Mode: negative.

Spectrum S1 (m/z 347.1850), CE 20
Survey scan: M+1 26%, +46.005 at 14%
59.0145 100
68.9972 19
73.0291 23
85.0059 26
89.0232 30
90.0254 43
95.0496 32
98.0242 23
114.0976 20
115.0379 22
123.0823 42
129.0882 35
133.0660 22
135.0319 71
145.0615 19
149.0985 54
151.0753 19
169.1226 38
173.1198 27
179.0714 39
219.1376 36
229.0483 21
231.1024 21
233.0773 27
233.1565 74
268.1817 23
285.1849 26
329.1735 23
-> Precursor loses H2O to 329.1735. Retention time: 50 s.

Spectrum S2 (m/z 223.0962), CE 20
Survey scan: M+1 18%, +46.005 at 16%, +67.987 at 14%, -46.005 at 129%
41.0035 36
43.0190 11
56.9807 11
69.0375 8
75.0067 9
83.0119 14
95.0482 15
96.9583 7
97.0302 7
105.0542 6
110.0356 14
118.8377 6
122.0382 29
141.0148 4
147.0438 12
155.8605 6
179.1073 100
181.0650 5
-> Precursor loses CO2 to 179.1073. Candidate ion formulas, none certain: C12H15O4- 0.81. Assuming C12H15O4-: main product ions: 179.1073 C11H15O2-, 147.0438 C9H7O2-, 105.0542 C4H9O3-, 97.0302 C5H5O2-, 95.0482 C6H7O-, 83.0119 C4H3O2-, 43.0190 C2H3O-, 41.0035 C2HO-. Retention time: 50 s.

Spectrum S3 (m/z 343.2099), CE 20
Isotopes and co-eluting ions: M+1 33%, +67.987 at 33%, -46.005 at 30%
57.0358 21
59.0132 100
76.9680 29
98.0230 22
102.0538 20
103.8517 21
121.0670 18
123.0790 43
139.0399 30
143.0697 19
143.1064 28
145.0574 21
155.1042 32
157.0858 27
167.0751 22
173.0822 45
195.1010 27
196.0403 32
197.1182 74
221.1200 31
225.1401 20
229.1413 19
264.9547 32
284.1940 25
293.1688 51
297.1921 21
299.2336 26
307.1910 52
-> Precursor loses 2 H2O to 307.1910. Retention time: 50 s.

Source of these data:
Species named by the depositors: Mesocricetus auratus
Acquired on: Agilent 6545 QTOF
This injection: material: Brain; chromatography: Reversed phase; Agilent InfinityLab Poroshell 120 EC-C18 (100 x 3mm,2.7um)
Data set: Advanced Lipidomics Using UHPLC-ESI-QTOF-MS/MS Reveals Novel Lipids in Hibernating Syrian Hamsters
